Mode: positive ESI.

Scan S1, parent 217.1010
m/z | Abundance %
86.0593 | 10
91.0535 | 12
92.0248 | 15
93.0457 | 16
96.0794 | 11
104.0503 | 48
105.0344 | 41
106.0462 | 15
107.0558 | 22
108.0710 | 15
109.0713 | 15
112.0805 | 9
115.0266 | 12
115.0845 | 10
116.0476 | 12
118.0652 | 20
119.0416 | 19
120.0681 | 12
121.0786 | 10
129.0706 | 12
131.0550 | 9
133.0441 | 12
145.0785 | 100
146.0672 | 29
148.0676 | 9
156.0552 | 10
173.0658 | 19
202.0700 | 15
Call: Small ions: 86.0593 C4H8NO+. Formula candidates: C9H17N2O2S+ (score 0.08, explains 58%). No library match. Observed at 11.0 min.

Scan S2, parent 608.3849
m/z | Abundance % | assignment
133.0883 | 11 | 
265.0988 | 17 | 
266.0982 | 6 | 
267.1226 | 5 | C14H19O5+
284.1390 | 11 | 
309.1814 | 6 | C21H25O2+
311.1251 | 5 | C19H19O4+
316.1181 | 4 | 
321.1618 | 5 | 
322.1314 | 9 | 
324.1042 | 7 | 
327.2039 | 9 | 
353.2105 | 8 | 
371.2260 | 4 | C16H35O9+
415.2701 | 5 | 
419.1386 | 5 | 
438.1643 | 5 | 
441.2560 | 4 | 
443.2767 | 6 | 
503.3131 | 4 | 
547.3286 | 8 | C24H51O13+
570.2732 | 5 | 
591.3585 | 100 | C26H55O14+
592.3569 | 23 | C25H54NO14+
593.3408 | 9 | 
605.3082 | 6 | 
606.2667 | 7 | 
608.3760 | 63 | C26H58NO14+ (precursor)
Call: Tentative composition C26H58NO14+. This scan alone may not settle the call. Observed at 8.6 min.

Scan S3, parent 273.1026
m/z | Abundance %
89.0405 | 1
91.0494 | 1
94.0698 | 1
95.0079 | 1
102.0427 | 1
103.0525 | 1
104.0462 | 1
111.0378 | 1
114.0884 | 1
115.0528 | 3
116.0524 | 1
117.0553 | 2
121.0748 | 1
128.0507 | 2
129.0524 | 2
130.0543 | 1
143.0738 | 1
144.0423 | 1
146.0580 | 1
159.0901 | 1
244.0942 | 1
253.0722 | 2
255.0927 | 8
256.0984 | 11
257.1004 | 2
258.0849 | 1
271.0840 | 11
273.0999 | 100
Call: Losses from the precursor: H2O to 255.0927. Formula candidates: C10H17N4O3S+ (score 0.15, explains 85%). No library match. Observed at 11.2 min.

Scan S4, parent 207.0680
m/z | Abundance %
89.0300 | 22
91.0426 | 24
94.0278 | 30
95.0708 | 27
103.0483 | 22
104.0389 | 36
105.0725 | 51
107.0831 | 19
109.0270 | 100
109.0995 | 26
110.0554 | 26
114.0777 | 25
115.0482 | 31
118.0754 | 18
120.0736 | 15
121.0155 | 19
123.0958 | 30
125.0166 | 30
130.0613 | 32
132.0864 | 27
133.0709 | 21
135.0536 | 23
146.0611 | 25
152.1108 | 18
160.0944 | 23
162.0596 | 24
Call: No confident formula. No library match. Observed at 10.2 min.

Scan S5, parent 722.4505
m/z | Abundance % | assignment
98.0910 | 1 | 
109.0974 | 1 | 
111.0371 | 1 | 
291.2047 | 1 | 
300.1378 | 1 | C21H18NO+
327.1346 | 1 | C23H19O2+
331.1073 | 1 | C25H15O+
353.1515 | 1 | C25H21O2+
371.1554 | 5 | C14H27O11+
372.1632 | 1 | C17H26NO8+
373.1488 | 1 | C17H25O9+
373.2367 | 1 | C23H33O4+
395.1329 | 1 | C19H23O9+
402.2186 | 1 | 
403.2242 | 1 | 
417.1926 | 1 | C23H29O7+
432.3628 | 2 | 
433.3453 | 1 | 
434.2251 | 1 | 
560.3949 | 1 | C33H54NO6+
561.3958 | 1 | 
704.4298 | 1 | C39H62NO10+
705.4411 | 2 | 
719.3694 | 1 | 
720.3632 | 1 | 
722.4417 | 100 | C39H64NO11+ (precursor)
Call: Tentative composition C39H64NO11+. This scan alone may not settle the call. Observed at 10.4 min.
Candidates for C39H63NO11 [M+H]+, with the chance of each: 29% beta2-Solanine, CC1CCC2C(C)C3C(CC4C5CC=C6CC(OC7OC(CO)C(O)C(OC8OC(CO)C(O)C(O)C8O)C7O)CCC6(C)C5CCC43C)N2C1; 4% CC1CCC2(NC1)OC1CC3C4CC=C5CC(C6(OC7OC(CO)C(O)C(O)C7O)OC(C)C(O)C(O)C6O)CCC5(C)C4CCC3(C)C1C2C; 67% something else

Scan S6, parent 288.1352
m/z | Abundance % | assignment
98.0524 | 8 | 
107.0462 | 4 | C2H7N2O3+
109.0499 | 6 | 
112.0874 | 6 | C5H10N3+
117.0545 | 9 | C5H9O3+
118.0667 | 15 | 
120.0435 | 18 | C7H6NO+
125.0697 | 100 | C6H9N2O+
132.0437 | 18 | C8H6NO+
146.0592 | 5 | C9H8NO+
153.0581 | 7 | 
195.0720 | 7 | 
270.1245 | 4 | C15H16N3O2+
271.1357 | 6 | 
272.1440 | 5 | 
286.1389 | 6 | 
Call: Tentative composition C15H18N3O3+. Observed at 8.4 min.

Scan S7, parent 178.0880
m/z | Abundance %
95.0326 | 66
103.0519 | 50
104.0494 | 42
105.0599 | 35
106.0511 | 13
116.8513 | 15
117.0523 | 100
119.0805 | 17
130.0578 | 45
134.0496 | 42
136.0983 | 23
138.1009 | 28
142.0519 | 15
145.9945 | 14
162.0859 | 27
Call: Tentative composition C10H12NO2+. This scan alone may not settle the call. Some main peaks are unassigned, so the spectrum may be mixed. Observed at 8.9 min.

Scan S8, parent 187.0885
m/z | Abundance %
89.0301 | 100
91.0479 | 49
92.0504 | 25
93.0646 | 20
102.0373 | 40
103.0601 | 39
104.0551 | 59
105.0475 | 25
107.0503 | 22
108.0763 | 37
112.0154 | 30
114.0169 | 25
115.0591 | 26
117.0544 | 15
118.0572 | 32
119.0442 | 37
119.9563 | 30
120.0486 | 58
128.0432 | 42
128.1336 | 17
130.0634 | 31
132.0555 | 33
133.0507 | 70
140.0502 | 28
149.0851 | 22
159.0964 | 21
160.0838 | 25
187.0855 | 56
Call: Tentative composition C11H11N2O+. This scan alone may not settle the call. Some main peaks are unassigned, so the spectrum may be mixed. Observed at 10.3 min.

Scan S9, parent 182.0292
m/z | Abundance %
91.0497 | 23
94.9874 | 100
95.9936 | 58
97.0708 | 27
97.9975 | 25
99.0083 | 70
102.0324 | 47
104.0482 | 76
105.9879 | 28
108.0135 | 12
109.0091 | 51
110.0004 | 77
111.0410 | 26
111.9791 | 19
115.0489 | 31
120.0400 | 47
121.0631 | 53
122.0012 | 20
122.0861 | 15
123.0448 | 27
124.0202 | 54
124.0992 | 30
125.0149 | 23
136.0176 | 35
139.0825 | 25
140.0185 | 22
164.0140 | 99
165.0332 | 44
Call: Losses from the precursor: C2H2O to 140.0185. No confident formula. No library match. Observed at 8.5 min.

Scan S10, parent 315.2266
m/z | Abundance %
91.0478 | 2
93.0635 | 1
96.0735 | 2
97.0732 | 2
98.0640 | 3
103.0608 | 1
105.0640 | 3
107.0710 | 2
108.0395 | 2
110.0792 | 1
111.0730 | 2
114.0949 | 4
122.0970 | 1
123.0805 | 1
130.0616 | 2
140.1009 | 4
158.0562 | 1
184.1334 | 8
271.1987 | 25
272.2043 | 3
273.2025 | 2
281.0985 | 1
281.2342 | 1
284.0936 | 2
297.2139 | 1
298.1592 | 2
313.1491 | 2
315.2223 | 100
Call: Formula candidates: C16H31N2O4+ (score 0.56, explains 47%). The first would be C16H30N2O4 as [M+H]+. If C16H31N2O4+: assigned ions: 297.2139 C16H29N2O3+, 271.1987 C14H27N2O3+, 184.1334 C10H18NO2+, 123.0805 C8H11O+, 122.0970 C8H12N+, 107.0710 C4H11O3+, 105.0640 C3H9N2O2+, 93.0635 C2H9N2O2+. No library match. Observed at 9.1 min.

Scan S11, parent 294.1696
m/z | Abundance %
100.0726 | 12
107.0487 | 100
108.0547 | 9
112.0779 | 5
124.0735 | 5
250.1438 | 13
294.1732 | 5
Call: Formula candidates: C16H24NO4+ (score 0.61, explains 57%). If C16H24NO4+: fragment formulas: 250.1438 C14H20NO3+, 124.0735 C7H10NO+, 107.0487 C7H7O+. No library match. Observed at 10.7 min.

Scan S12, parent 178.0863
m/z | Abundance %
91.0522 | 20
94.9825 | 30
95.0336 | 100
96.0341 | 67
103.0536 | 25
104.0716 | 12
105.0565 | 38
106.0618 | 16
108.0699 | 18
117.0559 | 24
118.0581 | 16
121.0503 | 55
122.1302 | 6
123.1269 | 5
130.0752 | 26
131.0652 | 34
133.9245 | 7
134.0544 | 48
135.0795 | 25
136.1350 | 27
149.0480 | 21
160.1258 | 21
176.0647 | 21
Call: Ion C10H12NO2+, likely [M+H]+ of C10H11NO2; structure open. Some main peaks are unassigned, so the spectrum may be mixed. Observed at 8.9 min.

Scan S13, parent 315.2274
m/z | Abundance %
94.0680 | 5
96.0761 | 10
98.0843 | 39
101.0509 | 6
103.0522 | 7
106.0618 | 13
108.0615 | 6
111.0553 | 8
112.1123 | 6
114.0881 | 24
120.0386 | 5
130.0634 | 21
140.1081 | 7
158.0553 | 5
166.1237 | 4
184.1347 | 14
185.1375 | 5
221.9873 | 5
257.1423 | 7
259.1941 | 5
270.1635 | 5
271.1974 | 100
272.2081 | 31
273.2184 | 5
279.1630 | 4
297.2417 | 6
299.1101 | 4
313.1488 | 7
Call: Small ions: 140.1081 C8H14NO+, 112.1123 C7H14N+, 111.0553 C5H7N2O+. Formula candidates: C16H31N2O4+ (score 0.24, explains 59%). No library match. Observed at 9.1 min.

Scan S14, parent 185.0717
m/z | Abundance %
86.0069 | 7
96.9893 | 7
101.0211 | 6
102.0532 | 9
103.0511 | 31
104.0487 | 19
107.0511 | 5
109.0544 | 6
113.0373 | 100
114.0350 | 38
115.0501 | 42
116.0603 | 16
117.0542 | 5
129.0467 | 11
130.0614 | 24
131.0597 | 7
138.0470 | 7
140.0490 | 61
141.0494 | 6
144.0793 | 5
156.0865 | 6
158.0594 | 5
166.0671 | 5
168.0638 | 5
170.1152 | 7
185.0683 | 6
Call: Losses from the precursor: CH3NO to 140.0490. No confident formula. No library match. Observed at 11.1 min.

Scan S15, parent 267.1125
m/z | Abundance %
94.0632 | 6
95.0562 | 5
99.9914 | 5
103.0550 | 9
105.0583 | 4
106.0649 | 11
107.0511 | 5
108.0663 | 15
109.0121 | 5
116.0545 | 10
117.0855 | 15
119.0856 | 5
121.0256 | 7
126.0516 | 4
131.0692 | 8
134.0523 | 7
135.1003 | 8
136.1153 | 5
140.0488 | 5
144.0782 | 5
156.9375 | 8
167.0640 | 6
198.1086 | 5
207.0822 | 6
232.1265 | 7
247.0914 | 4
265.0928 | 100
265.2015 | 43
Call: Tentative composition C16H15N2O2+. This scan alone may not settle the call. Some main peaks are unassigned, so the spectrum may be mixed. Observed at 9.0 min.

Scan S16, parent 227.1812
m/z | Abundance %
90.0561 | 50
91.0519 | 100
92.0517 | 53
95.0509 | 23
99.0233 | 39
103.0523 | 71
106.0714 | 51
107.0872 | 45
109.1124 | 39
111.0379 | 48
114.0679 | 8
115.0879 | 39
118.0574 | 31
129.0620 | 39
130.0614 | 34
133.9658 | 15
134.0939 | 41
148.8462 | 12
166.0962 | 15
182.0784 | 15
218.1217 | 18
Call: No confident formula. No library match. Observed at 10.9 min.

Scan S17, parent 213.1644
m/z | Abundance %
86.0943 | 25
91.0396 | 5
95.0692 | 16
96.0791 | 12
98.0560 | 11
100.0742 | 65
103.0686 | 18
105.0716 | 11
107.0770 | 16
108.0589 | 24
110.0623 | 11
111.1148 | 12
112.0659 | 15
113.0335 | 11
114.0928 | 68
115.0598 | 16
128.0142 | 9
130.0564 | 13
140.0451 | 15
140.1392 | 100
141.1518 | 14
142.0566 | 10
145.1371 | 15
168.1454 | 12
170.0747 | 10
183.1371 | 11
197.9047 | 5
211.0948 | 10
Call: Small ions: 111.1148 C8H15+, 86.0943 C5H12N+. No confident formula. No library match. Observed at 9.3 min.

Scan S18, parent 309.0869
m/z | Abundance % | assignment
110.0672 | 8 | 
263.0829 | 76 | C16H11N2O2+
264.0819 | 18 | 
281.0884 | 51 | C16H13N2O3+
282.0964 | 9 | 
291.0733 | 16 | C17H11N2O3+
292.0822 | 5 | 
309.0855 | 100 | C17H13N2O4+ (precursor)
Call: Likely Flazin, O=C(O)c1cc2c([nH]c3ccccc32)c(-c2ccc(CO)o2)n1 (C17H12N2O4, [M+H]+). Observed at 12.0 min.
Candidates for C17H12N2O4 [M+H]+, with the chance of each: 73% Flazin, O=C(O)c1cc2c([nH]c3ccccc32)c(-c2ccc(CO)o2)n1; 27% something else

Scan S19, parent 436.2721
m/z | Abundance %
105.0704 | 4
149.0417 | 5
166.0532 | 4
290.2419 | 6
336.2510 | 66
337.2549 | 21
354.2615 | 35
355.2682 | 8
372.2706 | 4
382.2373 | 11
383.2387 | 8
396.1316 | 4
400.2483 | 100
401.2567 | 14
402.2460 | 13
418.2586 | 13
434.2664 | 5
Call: Losses from the precursor: H2O to 418.2586, 2 H2O to 400.2483, 3 H2O to 382.2373. Formula candidates: C21H42NO6S+ (score 0.72, explains 84%). The first would be C21H41NO6S as [M+H]+. If C21H42NO6S+: fragment formulas: 418.2586 C21H40NO5S+, 400.2483 C21H38NO4S+, 382.2373 C21H36NO3S+, 372.2706 C20H38NO5+, 354.2615 C20H36NO4+, 336.2510 C20H34NO3+, 166.0532 C5H12NO3S+, 149.0417 C9H9S+, 105.0704 C8H9+. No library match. Observed at 11.4 min.

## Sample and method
Species: Bacillus velezensis
Instrument: micrOTOF-Q II
Medium: A1 liquid medium
Method: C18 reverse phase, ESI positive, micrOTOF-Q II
Material: bacterial culture extract
Extract: ethyl acetate
Insecticidal activity class: C
Dataset: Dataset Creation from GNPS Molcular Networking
Tags: Marine, Bacteria
Accession: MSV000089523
